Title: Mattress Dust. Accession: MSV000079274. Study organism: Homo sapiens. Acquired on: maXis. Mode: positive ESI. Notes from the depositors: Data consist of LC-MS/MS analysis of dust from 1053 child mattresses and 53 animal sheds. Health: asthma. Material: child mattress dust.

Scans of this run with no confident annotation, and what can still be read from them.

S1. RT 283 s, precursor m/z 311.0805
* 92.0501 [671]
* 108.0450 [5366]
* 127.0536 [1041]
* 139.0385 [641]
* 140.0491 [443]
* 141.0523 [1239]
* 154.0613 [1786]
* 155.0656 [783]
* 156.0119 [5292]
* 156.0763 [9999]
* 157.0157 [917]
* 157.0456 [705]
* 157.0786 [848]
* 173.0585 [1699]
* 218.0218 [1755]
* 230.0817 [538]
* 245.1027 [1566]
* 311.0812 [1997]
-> [M+H]+ of C12H14N4O4S, probably Sulfadimethoxine, COc1cc(NS(=O)(=O)c2ccc(N)cc2)nc(OC)n1.
Possible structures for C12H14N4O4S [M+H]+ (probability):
  Sulfadimethoxine, COc1cc(NS(=O)(=O)c2ccc(N)cc2)nc(OC)n1 78%
  sulphamoprine, COc1cc(OC)nc(NS(=O)(=O)c2ccc(N)cc2)n1 9%
  Sulfadoxine, COc1ncnc(NS(=O)(=O)c2ccc(N)cc2)c1OC 5%
  not listed 8%
Annotated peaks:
  311.0812 = C12H15N4O4S+ (precursor)
  245.1027 = C12H13N4O2+ (loss of H2O2S)
  156.0763 = C6H10N3O2+
  156.0119 = C6H6NO2S+
  154.0613 = C6H8N3O2+
  139.0385 = C7H7O3+
  127.0536 = C10H7+
  108.0450 = C6H6NO+
  92.0501 = C6H6N+

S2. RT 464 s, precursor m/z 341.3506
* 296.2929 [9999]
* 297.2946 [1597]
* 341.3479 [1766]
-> Tentatively N-[3-(dimethylamino)propyl]hexadecanamide, CCCCCCCCCCCCCCCC(=O)NCCCN(C)C or a related isomer (C21H44N2O, [M+H]+). A better scan would help confirm this.
Possible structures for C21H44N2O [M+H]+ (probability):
  N-[3-(dimethylamino)propyl]hexadecanamide, CCCCCCCCCCCCCCCC(=O)NCCCN(C)C 69%
  not listed 31%
Annotated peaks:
  296.2929 = C19H38NO+ (loss of C2H7N)

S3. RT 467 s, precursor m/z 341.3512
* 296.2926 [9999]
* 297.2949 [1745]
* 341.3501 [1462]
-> Likely N-[3-(dimethylamino)propyl]hexadecanamide, CCCCCCCCCCCCCCCC(=O)NCCCN(C)C or a close isomer (C21H44N2O, [M+H]+).
Possible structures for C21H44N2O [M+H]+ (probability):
  N-[3-(dimethylamino)propyl]hexadecanamide, CCCCCCCCCCCCCCCC(=O)NCCCN(C)C 74%
  not listed 26%
Annotated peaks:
  341.3501 = C21H45N2O+ (precursor)
  296.2926 = C19H38NO+ (loss of C2H7N)

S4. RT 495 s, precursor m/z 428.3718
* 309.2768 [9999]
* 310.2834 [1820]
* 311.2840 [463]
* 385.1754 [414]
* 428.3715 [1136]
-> Tentatively CCCCCCCCC=CCCCCCCCC(=O)OCC[N+](C)(CCO)CCO or a related isomer (C25H50NO4, [M]+).
Possible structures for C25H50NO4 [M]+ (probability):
  CCCCCCCCC=CCCCCCCCC(=O)OCC[N+](C)(CCO)CCO 59%
  not listed 41%
Annotated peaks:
  428.3715 = C25H50NO4+ (precursor)
  309.2768 = C20H37O2+

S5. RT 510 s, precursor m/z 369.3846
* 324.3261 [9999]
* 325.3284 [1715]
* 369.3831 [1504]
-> Likely Stearamidopropyl dimethylamine, CCCCCCCCCCCCCCCCCC(=O)NCCCN(C)C or a close isomer (C23H48N2O, [M+H]+).
Possible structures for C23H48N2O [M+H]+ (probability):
  Stearamidopropyl dimethylamine, CCCCCCCCCCCCCCCCCC(=O)NCCCN(C)C 80%
  not listed 20%
Annotated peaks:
  369.3831 = C23H49N2O+ (precursor)
  324.3261 = C21H42NO+ (loss of C2H7N)

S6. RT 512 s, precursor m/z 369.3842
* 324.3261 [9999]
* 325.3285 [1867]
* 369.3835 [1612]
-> Likely Stearamidopropyl dimethylamine, CCCCCCCCCCCCCCCCCC(=O)NCCCN(C)C or a close isomer (C23H48N2O, [M+H]+).
Possible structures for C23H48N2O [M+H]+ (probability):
  Stearamidopropyl dimethylamine, CCCCCCCCCCCCCCCCCC(=O)NCCCN(C)C 80%
  not listed 20%
Annotated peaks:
  369.3835 = C23H49N2O+ (precursor)
  324.3261 = C21H42NO+ (loss of C2H7N)

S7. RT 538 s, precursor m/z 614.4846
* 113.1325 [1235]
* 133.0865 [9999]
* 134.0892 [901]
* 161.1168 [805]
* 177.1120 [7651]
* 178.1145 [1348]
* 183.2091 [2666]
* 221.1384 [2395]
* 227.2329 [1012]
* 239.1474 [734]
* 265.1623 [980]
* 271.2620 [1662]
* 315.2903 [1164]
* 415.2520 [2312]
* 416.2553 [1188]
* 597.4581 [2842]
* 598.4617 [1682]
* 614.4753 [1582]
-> Tentatively CCCCCCCCCCCCCOCCOCCOCCOCCOCCOCCOCCOCCOCCO or a related isomer (C31H64O10, [M+NH4]+).
Possible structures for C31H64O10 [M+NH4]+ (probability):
  CCCCCCCCCCCCCOCCOCCOCCOCCOCCOCCOCCOCCOCCO 37%
  CC(C)CCCCCCCCCCOCCOCCOCCOCCOCCOCCOCCOCCOCCO 6%
  CCCCCCCCCCC(C)COCCOCCOCCOCCOCCOCCOCCOCCOCCO 4%
  not listed 53%
Annotated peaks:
  597.4581 = C31H65O10+ (loss of NH3)
  415.2520 = C18H39O10+
  315.2903 = C19H39O3+
  271.2620 = C17H35O2+
  265.1623 = C12H25O6+
  239.1474 = C10H23O6+
  221.1384 = C10H21O5+
  183.2091 = C13H27+
  161.1168 = C8H17O3+
  133.0865 = C6H13O3+
  113.1325 = C8H17+

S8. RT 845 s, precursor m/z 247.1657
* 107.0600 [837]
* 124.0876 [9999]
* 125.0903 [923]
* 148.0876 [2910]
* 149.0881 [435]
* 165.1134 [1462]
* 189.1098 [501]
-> Best ion formula, uncertain: C12H19N6+.
Annotated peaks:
  165.1134 = C8H13N4+ (loss of C4H6N2)
  148.0876 = C8H10N3+ (loss of C4H9N3)
  124.0876 = C6H10N3+
  107.0600 = C6H7N2+

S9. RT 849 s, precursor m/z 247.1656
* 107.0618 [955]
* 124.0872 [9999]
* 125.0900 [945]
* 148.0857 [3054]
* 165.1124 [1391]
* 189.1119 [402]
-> Best ion formula, uncertain: C12H19N6+.
Annotated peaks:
  189.1119 = C10H13N4+ (loss of C2H6N2)
  165.1124 = C8H13N4+ (loss of C4H6N2)
  148.0857 = C8H10N3+ (loss of C4H9N3)
  124.0872 = C6H10N3+
  107.0618 = C6H7N2+
